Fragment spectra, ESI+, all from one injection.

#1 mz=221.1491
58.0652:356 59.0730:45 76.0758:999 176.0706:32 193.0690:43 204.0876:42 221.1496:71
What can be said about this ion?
Best ion formula, uncertain: C9H21N2O4+. This ion alone may not settle the call. Energy setting: 30.

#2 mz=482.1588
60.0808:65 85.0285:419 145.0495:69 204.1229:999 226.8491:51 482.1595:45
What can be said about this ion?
Low-mass fragments fit 145.0495 C6H9O4+, 85.0285 C4H5O2+, 60.0808 C3H10N+. Possible markers: 85.0285 (the acylcarnitine marker). Ranked ion formulas (unconfirmed): C29H24NO6+ 0.31; C21H28N3O8S+ 0.09. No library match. Energy setting: 30.

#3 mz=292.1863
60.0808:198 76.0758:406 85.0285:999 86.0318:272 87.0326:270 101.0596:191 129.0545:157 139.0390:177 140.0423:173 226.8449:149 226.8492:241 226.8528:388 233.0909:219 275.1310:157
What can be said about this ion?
Low-mass fragments fit 129.0545 C6H9O3+, 101.0596 C5H9O2+, 85.0285 C4H5O2+, 76.0758 C3H10NO+, 60.0808 C3H10N+. Possible markers: 85.0285 (the acylcarnitine marker). Formula: undetermined. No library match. Energy setting: 30.

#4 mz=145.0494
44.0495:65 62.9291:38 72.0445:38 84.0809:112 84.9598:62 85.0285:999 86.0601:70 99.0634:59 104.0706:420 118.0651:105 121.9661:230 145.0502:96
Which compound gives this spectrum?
Neutral losses: C2H4O2 to 85.0285. Low-mass fragments fit 85.0285 C4H5O2+. Formula: undetermined. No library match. Energy setting: 30.

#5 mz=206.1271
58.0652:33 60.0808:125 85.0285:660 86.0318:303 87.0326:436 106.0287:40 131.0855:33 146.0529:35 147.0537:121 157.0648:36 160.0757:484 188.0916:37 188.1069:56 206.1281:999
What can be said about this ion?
Neutral losses: C3H9N to 147.0537. Low-mass fragments fit 60.0808 C3H10N+. Formula: undetermined. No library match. Energy setting: 30.

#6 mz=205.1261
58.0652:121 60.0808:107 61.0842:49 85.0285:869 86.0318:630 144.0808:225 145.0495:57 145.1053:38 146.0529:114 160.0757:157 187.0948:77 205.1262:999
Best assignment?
Neutral losses: C3H9N to 146.0529. Ion formula C9H18NO4+; adduct and structure open. The selected precursor is its M+1 isotope peak. Energy setting: 30.

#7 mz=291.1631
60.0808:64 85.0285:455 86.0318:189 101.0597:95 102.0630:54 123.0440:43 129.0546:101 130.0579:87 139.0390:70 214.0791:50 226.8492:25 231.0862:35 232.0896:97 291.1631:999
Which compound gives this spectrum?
Neutral losses: C3H9N to 232.0896. A weak lead: CAR 6:1;O2, C13H23NO6, [M+H]+. The selected precursor is its M+1 isotope peak. Energy setting: 30.

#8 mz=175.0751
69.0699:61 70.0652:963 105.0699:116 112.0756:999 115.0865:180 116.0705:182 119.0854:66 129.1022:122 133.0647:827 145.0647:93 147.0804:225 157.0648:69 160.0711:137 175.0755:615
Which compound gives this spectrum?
Neutral losses: CO to 147.0804, C2H2O to 133.0647. Low-mass fragments fit 119.0854 C9H11+, 112.0756 C6H10NO+, 105.0699 C8H9+, 70.0652 C4H8N+, 69.0699 C5H9+. Possible markers: 70.0652 (proline immonium). Formula: undetermined. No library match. Energy setting: 30.

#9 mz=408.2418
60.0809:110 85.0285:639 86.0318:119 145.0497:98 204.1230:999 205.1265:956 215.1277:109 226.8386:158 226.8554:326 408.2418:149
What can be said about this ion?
Ion formula C18H35N2O8+; adduct and structure open. The selected precursor is its M+1 isotope peak. Energy setting: 30.

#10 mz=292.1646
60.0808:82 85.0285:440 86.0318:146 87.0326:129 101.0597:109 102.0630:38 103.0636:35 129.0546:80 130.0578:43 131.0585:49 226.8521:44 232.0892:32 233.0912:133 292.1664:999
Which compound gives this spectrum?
Neutral losses: C3H9N to 233.0912. Low-mass fragments fit 129.0546 C6H9O3+, 101.0597 C5H9O2+, 85.0285 C4H5O2+, 60.0808 C3H10N+. Possible markers: 85.0285 (the acylcarnitine marker). Formula: undetermined. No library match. Energy setting: 30.

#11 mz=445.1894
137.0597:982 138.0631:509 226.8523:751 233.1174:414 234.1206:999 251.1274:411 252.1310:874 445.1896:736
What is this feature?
Ion formula C20H30NO10+; adduct and structure open. The selected precursor is its M+1 isotope peak. Energy setting: 30.

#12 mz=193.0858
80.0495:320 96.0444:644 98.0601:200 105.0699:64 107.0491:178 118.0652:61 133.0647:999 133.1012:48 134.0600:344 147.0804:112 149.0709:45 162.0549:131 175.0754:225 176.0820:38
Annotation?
Neutral losses: H2O to 175.0754, CH2O2 to 147.0804, C2H4O2 to 133.0647. Fragment formulas: 175.0754 C11H11O2+, 133.0647 C9H9O+. C11H13O3+; most likely C11H12O3 as [M+H]+. No structure assigned. Energy setting: 30.

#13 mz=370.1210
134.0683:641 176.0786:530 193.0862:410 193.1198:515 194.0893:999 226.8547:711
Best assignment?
Neutral losses: C6H8O6 to 194.0893. Ion formula C17H21O9+; adduct and structure open. The selected precursor is its M+1 isotope peak. Energy setting: 30.

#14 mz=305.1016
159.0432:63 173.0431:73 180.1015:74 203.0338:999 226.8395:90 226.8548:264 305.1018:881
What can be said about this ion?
Fragments: 203.0338 C11H7O4+, 159.0432 C10H7O2+. Tentatively Oxypeucedanin, CC(C)(O)C(O)COc1c2ccoc2cc2oc(=O)ccc12 (C16H16O6, [M+H]+). Energy setting: 30.
Possible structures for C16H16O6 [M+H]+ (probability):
- Oxypeucedanin, CC(C)(O)C(O)COc1c2ccoc2cc2oc(=O)ccc12 (0.53)
- Heraclenol, CC(C)(O)C(O)COc1c2occc2cc2ccc(=O)oc12 (0.06)
- not listed (0.41)

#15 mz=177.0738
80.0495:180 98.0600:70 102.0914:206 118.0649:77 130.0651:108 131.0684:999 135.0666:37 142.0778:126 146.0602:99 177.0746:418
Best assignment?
Neutral losses: CH2O2 to 131.0684. Ion formula C10H10NO2+; adduct and structure open. The selected precursor is its M+1 isotope peak. Energy setting: 30.
